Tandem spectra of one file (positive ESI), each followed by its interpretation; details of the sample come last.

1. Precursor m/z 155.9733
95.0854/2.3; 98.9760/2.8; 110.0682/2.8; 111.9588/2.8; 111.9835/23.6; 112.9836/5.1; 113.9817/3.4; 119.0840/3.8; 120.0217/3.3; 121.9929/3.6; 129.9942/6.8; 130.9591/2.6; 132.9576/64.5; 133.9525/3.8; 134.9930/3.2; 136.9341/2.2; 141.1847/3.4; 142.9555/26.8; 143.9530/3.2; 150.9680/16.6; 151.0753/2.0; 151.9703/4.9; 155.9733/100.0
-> Likely inorganic or metal-containing ion. (p = 0.80). Elutes at 129 s.

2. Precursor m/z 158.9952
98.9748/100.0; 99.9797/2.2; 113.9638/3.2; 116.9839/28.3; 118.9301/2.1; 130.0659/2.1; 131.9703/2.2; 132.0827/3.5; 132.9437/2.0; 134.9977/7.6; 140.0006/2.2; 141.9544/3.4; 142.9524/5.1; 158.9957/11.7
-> Likely inorganic or metal-containing ion. (p = 0.80). Elutes at 139 s.

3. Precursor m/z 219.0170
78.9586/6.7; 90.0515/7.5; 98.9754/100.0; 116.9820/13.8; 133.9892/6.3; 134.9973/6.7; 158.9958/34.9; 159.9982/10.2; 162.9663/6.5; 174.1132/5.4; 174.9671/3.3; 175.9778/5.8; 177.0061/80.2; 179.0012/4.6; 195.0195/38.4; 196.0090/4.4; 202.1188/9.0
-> Likely metal adduct ion. (p = 0.79). Elutes at 129 s.

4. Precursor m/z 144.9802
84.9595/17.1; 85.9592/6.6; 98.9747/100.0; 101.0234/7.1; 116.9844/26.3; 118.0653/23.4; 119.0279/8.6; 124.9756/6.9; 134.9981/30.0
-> Likely inorganic or metal-containing ion. (p = 0.80). Elutes at 135 s.

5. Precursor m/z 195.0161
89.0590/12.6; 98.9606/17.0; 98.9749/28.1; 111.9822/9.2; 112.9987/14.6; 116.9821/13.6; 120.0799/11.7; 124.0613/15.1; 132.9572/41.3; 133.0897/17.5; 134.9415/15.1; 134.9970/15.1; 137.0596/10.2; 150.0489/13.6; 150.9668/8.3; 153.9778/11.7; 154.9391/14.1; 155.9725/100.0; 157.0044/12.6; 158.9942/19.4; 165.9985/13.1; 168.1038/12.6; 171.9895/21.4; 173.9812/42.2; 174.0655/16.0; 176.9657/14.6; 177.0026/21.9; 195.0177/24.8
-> Likely inorganic or metal-containing ion. A better scan would help confirm this. (p = 0.78). Elutes at 140 s.

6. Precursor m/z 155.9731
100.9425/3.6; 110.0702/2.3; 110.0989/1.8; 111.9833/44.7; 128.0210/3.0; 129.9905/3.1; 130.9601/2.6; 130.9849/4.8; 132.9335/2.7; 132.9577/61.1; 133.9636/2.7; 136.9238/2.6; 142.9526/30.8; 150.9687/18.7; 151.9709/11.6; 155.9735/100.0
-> Likely inorganic or metal-containing ion. (p = 0.80). Elutes at 127 s.

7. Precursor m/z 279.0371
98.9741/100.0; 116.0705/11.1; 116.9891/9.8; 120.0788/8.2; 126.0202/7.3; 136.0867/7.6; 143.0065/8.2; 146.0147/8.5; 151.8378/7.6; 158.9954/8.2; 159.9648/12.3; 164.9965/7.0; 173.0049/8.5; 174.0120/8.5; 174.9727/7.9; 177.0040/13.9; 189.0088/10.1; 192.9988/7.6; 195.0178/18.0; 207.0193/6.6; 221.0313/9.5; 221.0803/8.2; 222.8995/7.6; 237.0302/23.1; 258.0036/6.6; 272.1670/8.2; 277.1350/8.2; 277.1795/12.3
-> Neutral losses: C6H12O6 to 98.9741. Fragments with one fitting formula: 116.0705 C5H10NO2+. Elutes at 139 s.

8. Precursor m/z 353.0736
97.0267/100.0 C5H5O2+; 120.0616/8.9; 130.9418/10.3; 153.0960/5.2; 167.0498/10.0; 185.1246/8.2; 223.0360/24.1 C7H12O6P+ loss of C4H6N2O3; 227.0663/14.4 C7H16O6P+ loss of C4H2N2O3; 239.0485/8.6; 239.8888/11.0; 241.0497/11.7 C10H12NO4P+•; 248.9565/8.9; 249.8658/7.9; 293.0920/8.2; 294.1724/7.9; 307.0191/6.2 C10H12O9P+ loss of CH6N2; 313.0946/12.4; 314.9340/5.8; 334.1612/6.9; 336.9535/7.9; 342.9846/4.5; 347.1779/7.2
-> [M+NH4]+ of C11H14NO9P; best candidate, uncertain: nicotinate mononucleotide, O=C([O-])c1ccc[n+](C2OC(COP(=O)(O)O)C(O)C2O)c1. A better scan would help confirm this. (p = 0.54). Elutes at 144 s.
Chance of each structure for C11H14NO9P [M+NH4]+: nicotinate mononucleotide, O=C([O-])c1ccc[n+](C2OC(COP(=O)(O)O)C(O)C2O)c1 (54%) | none of these (46%)

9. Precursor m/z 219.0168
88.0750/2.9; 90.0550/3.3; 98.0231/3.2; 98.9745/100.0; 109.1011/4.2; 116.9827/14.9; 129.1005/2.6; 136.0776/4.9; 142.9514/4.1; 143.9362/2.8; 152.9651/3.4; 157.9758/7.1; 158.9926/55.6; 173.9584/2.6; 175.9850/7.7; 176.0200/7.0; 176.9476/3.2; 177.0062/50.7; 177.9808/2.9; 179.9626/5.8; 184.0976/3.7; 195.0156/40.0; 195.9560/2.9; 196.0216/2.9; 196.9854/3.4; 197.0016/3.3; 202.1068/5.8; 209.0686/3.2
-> Likely metal adduct ion. (p = 0.79). Elutes at 127 s.

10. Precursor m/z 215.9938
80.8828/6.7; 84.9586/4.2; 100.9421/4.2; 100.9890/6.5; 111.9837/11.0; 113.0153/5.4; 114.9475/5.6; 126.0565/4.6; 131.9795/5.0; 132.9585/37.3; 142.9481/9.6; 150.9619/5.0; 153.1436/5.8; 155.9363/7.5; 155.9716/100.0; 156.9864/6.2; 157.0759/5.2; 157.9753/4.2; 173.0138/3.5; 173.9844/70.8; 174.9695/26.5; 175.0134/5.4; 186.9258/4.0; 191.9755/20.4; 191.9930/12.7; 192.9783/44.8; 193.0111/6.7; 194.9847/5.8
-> Likely inorganic or metal-containing ion. (p = 0.80). Elutes at 127 s.

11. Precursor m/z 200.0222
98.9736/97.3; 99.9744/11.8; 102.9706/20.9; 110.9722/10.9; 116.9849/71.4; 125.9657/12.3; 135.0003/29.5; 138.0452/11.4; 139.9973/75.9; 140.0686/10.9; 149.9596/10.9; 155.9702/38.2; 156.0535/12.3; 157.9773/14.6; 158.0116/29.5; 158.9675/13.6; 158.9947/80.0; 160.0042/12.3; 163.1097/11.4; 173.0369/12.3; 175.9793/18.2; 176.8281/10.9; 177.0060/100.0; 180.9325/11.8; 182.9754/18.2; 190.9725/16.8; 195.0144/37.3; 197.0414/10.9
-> Likely calcium adduct ion: CaC6H10NO4+. (p = 0.96). Elutes at 141 s.

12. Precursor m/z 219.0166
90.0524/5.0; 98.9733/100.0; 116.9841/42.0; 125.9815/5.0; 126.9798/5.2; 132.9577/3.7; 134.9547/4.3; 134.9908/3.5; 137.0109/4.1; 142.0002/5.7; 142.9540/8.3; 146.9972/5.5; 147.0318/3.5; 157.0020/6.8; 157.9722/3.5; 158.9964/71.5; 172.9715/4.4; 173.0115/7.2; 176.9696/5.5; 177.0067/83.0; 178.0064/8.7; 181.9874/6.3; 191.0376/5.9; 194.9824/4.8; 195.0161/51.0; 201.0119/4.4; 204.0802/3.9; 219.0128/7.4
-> Likely metal adduct ion. (p = 0.79). Elutes at 128 s.

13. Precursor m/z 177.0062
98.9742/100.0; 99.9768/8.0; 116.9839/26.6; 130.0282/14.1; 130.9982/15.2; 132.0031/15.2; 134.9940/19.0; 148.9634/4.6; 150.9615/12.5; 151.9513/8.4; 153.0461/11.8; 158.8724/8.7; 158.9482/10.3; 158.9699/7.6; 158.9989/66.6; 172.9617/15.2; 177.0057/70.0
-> Likely inorganic or metal-containing ion. (p = 0.80). Elutes at 127 s.

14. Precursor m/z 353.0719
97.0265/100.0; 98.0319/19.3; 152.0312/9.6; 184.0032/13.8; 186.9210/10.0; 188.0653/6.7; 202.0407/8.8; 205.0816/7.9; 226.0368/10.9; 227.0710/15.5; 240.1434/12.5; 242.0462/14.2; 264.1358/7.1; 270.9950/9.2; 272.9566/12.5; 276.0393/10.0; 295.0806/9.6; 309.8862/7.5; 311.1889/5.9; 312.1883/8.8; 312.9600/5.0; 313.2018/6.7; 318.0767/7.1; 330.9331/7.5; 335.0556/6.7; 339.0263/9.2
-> Tentative composition C11H18N2O9P+. A better scan would help confirm this. Much of the strong signal is not assigned to this ion. Elutes at 138 s.

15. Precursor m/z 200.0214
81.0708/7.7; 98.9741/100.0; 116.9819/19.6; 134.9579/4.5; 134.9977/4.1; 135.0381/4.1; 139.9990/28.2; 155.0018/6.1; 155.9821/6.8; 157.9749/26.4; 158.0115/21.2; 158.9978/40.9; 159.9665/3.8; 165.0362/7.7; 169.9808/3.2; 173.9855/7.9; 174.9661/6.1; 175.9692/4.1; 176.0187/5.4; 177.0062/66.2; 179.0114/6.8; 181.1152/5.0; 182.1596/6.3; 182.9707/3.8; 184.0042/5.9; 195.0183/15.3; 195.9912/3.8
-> Likely calcium adduct ion: CaC6H10NO4+. (p = 0.97). Elutes at 139 s.

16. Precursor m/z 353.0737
84.0780/8.9; 97.0278/100.0 C5H5O2+; 98.0296/10.3; 158.9985/16.7; 160.9755/6.8; 168.1095/8.2; 181.1027/10.0; 193.0170/6.8; 223.0251/6.8 C9H8N2O3P+ loss of C2H10O6; 227.0701/8.5; 228.9096/7.1; 229.8526/8.5; 240.1310/7.1; 260.8465/7.8; 261.8138/11.0; 277.0925/8.9; 283.0311/7.1 C7H12N2O8P+ loss of C4H6O; 293.0777/8.2; 295.1993/13.2; 306.0680/7.8; 312.9332/10.3; 313.1994/6.8; 313.9680/7.1; 317.0777/8.9; 324.9815/11.7; 331.2148/8.5; 341.9203/7.8; 353.0752/7.1 C11H18N2O9P+ (precursor)
-> [M+NH4]+ of C11H14NO9P; best candidate, uncertain: nicotinate mononucleotide, O=C([O-])c1ccc[n+](C2OC(COP(=O)(O)O)C(O)C2O)c1. (p = 0.58). Elutes at 143 s.
Chance of each structure: nicotinate mononucleotide, O=C([O-])c1ccc[n+](C2OC(COP(=O)(O)O)C(O)C2O)c1 as [M+NH4]+ (58%) | 1-(2-O-methyl-5-O-phosphono-arabinofuranosyl)thymine, COC1C(O)C(COP(=O)(O)O)OC1n1cc(C)c(=O)[nH]c1=O as [M+H]+ (3%) | none of these (39%)

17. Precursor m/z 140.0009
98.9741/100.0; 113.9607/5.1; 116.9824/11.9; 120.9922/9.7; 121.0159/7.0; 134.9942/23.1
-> Likely inorganic or metal-containing ion. (p = 0.80). Elutes at 142 s.

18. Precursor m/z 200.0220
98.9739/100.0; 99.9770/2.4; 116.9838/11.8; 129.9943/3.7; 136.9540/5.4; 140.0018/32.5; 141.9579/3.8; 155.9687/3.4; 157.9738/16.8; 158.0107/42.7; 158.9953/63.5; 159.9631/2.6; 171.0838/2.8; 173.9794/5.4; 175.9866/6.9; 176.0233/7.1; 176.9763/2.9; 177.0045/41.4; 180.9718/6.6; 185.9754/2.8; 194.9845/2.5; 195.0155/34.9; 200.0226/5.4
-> Likely calcium adduct ion: CaC6H10NO4+. (p = 0.97). Elutes at 140 s.

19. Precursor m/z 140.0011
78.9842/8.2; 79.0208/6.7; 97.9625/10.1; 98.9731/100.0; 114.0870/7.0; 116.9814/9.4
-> Likely inorganic or metal-containing ion. (p = 0.80). Elutes at 143 s.

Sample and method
Sample origin: Mus musculus
Acquired on: maXis
Preparation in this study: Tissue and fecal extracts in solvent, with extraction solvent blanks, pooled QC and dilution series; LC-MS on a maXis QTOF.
Study: CalTech murine model autism study
Tags: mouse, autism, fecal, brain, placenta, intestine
